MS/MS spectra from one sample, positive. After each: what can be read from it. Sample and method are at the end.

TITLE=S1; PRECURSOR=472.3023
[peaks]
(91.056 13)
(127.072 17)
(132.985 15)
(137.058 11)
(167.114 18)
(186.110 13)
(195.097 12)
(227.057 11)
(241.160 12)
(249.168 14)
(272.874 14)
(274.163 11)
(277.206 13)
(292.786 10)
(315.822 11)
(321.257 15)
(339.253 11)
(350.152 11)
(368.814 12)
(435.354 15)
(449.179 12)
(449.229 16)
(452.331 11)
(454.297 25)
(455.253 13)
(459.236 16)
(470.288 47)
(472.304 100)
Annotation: Ion formula C26H43NNaO5+; adduct and structure open. This ion alone may not settle the call. Retention 299 s.

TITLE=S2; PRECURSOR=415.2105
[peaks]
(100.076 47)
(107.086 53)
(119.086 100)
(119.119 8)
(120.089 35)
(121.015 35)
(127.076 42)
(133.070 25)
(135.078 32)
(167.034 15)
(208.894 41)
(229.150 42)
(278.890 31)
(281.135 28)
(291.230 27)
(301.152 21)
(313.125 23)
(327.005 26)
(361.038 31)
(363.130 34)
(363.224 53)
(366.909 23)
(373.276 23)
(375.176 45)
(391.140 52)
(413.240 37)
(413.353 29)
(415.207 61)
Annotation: Fragments with one fitting formula: 127.076 C7H11O2+, 119.086 C9H11+, 107.086 C8H11+. No confident formula. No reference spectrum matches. Retention 322 s.

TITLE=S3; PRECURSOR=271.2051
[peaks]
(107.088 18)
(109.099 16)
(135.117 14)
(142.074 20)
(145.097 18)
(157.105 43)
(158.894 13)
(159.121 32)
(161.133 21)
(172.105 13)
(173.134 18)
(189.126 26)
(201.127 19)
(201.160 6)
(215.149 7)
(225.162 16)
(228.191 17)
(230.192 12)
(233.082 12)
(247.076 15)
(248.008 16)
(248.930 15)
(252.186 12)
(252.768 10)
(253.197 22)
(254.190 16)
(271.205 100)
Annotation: Ion formula probably C19H27O+. A better scan would help confirm this. Retention 296 s.

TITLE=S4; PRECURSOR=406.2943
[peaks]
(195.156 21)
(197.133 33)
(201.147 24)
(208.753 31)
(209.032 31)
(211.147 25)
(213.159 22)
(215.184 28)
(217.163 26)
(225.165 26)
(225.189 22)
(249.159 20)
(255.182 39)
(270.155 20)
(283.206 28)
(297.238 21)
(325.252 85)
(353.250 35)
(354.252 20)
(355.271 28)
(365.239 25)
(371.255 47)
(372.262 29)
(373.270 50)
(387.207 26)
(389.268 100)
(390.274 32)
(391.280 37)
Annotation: Ion formula probably C24H40NO4+. Some main peaks are unassigned, so the spectrum may be mixed. Retention 319 s.

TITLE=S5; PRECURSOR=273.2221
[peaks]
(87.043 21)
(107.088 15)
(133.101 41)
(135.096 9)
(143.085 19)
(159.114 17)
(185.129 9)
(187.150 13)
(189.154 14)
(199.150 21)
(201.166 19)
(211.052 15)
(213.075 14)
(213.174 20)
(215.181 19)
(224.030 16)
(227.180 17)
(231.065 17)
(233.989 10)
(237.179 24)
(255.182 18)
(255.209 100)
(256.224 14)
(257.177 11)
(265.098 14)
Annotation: C19H29O+; most likely C19H28O as [M+H]+. No structure assigned. Retention 320 s.

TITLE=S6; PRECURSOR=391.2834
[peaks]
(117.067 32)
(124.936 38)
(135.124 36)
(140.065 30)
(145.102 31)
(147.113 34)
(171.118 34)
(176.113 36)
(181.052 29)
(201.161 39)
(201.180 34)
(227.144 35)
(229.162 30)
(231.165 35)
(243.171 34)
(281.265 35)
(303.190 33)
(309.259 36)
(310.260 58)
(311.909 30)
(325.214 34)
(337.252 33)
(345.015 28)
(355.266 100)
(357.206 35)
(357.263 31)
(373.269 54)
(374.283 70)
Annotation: Ion formula probably C24H39O4+. Some main peaks are unassigned, so the spectrum may be mixed. Retention 316 s.

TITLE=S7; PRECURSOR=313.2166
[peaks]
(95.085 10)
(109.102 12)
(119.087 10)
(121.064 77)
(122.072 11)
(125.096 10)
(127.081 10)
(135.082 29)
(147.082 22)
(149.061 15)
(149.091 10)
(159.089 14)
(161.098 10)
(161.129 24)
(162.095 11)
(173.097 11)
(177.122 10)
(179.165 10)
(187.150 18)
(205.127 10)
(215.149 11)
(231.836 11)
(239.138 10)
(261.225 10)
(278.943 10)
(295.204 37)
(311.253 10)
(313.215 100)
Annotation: Ion formula C21H29O2+; adduct and structure open. Retention 320 s.

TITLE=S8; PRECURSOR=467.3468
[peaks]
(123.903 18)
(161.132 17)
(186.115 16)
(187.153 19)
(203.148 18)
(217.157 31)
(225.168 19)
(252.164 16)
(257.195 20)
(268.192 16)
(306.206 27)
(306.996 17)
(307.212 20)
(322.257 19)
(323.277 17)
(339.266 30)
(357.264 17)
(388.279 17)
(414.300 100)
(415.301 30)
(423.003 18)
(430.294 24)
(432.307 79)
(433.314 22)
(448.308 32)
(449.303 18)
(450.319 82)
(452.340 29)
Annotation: Tentatively glycodeoxycholic acid, CC(CCC(=O)NCC(=O)O)C1CCC2C3CCC4CC(O)CCC4(C)C3CC(O)C12C or a related isomer (C26H43NO5, [M+NH4]+). Retention 299 s.
Fragment ions: 450.319: C26H44NO5+ (loss of NH3) | 432.307: C26H42NO4+ (loss of H2O + NH3) | 414.300: C26H40NO3+ (loss of 2 H2O + NH3) | 357.264: C20H37O5+ (loss of C6H10N2) | 322.257: C16H36NO5+ (loss of C10H11N) | 306.206: C18H28NO3+ (loss of C8H19NO2) | 268.192: C15H26NO3+ (loss of C11H21NO2) | 217.157: C15H21O+ | 161.132: C12H17+
Chance of each structure for C26H43NO5 [M+NH4]+: 0.32 glycodeoxycholic acid, CC(CCC(=O)NCC(=O)O)C1CCC2C3CCC4CC(O)CCC4(C)C3CC(O)C12C | 0.04 Glycohyodeoxycholic acid, CC(CCC(=O)NCC(=O)O)C1CCC2C3CC(O)C4CC(O)CCC4(C)C3CCC12C | 0.64 something else

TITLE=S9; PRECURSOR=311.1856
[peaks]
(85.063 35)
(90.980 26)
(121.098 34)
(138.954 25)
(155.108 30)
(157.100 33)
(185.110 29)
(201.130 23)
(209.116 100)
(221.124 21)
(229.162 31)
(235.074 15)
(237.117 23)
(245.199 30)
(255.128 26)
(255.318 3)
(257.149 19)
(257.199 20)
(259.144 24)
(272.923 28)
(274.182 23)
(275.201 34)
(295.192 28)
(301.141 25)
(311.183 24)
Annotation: Ion formula probably C17H27O5+. The call may need more than this one scan. Some main peaks are unassigned, so the spectrum may be mixed. Retention 302 s.

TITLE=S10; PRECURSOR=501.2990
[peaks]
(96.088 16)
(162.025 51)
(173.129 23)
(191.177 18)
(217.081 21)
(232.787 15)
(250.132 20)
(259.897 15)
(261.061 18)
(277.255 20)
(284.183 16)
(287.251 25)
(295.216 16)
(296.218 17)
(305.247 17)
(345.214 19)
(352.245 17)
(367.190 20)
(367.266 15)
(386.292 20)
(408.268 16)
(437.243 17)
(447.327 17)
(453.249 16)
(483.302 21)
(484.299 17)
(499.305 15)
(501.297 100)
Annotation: Candidate ion formulas, none certain: C25H45N2O6S+, score 0.11. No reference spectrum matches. Retention 308 s.

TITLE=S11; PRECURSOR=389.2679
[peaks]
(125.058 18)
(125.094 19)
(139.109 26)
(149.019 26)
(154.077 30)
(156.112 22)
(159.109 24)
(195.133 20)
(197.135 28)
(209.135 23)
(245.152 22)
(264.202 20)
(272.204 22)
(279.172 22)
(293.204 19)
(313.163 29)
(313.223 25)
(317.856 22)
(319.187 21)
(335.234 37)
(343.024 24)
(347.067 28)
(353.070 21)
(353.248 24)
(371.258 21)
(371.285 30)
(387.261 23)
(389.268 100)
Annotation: Ion formula probably C24H37O4+. Some main peaks are unassigned, so the spectrum may be mixed. Retention 307 s.

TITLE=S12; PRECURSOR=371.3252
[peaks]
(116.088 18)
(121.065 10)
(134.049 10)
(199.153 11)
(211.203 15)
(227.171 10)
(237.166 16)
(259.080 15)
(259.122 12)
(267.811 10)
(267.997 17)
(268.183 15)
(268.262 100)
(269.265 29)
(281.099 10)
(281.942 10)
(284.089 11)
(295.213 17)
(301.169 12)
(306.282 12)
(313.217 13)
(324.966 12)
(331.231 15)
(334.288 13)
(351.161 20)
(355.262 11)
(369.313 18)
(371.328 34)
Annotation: Ion formula probably C21H43N2O3+. A better scan would help confirm this. Some main peaks are unassigned, so the spectrum may be mixed. Retention 321 s.

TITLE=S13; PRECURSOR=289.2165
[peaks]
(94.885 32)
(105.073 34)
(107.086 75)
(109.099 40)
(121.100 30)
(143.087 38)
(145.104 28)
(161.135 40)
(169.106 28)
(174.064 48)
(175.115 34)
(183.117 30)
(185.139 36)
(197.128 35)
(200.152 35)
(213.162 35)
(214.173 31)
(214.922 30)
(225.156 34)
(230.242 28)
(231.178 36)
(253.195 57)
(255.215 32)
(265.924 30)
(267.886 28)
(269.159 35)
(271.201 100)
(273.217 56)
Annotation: Ion formula C19H29O2+; adduct and structure open. Some main peaks are unassigned, so the spectrum may be mixed. Retention 308 s.

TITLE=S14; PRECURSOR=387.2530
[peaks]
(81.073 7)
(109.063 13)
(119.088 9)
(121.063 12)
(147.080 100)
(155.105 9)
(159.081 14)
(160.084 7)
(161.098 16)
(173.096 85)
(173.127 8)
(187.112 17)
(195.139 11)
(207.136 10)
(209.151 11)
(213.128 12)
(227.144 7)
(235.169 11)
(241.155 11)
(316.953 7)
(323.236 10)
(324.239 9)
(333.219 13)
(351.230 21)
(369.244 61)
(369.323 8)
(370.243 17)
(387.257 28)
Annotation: C24H35O4+; most likely C24H34O4 as [M+H]+. No structure assigned. Class: Steroids and steroid derivatives. Retention 292 s.
Fragment ions: 387.257: precursor | 369.244: C24H33O3+ (loss of H2O) | 351.230: C24H31O2+ (loss of 2 H2O) | 333.219: C24H29O+ (loss of 3 H2O) | 323.236: C23H31O+ (loss of CH2O2 + H2O) | 235.169: C15H23O2+ (loss of C9H12O2) | 227.144: C16H19O+ (loss of C8H16O3) | 213.128: C15H17O+ (loss of C9H18O3) | 207.136: C13H19O2+ (loss of C11H16O2) | 195.139: C12H19O2+ (loss of C12H16O2) | 187.112: C13H15O+ | 173.096: C12H13O+ | 159.081: C11H11O+ | 155.105: C9H15O2+ | 147.080: C10H11O+ | 121.063: C8H9O+
Chance of each structure for C24H34O4 [M+H]+: 0.18 7alpha-Hydroxy-3-oxochola-1,4-dien-24-oic Acid, CC(CCC(=O)O)C1CCC2C3C(O)CC4=CC(=O)C=CC4(C)C3CCC12C | 0.09 CC(CCC(=O)O)C1CCC2C3CC(O)C4=CC(=O)C=CC4(C)C3CCC12C | 0.05 12alpha-Hydroxy-3-oxochola-1,4-dien-24-oic Acid, CC(CCC(=O)O)C1CCC2C3CCC4=CC(=O)C=CC4(C)C3CC(O)C12C | 0.68 something else

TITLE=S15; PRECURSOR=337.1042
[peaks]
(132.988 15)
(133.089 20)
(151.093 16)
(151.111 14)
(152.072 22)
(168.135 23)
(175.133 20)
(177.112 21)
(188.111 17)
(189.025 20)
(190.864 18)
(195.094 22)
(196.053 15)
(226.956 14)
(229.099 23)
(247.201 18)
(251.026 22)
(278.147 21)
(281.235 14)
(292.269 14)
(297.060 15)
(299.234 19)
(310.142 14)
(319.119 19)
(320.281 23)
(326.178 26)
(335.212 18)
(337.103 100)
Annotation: Ion formula probably C18H18NaO5+. This ion alone may not settle the call. Some main peaks are unassigned, so the spectrum may be mixed. Retention 308 s.

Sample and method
Organism: Homo sapiens
Acquired on: maXis
Treatment: personal products resumed
Method: C18 positive ESI, maXis Q-TOF
Material: skin swab, Armpit
Clinical group: healthy
Time: week 9
Project: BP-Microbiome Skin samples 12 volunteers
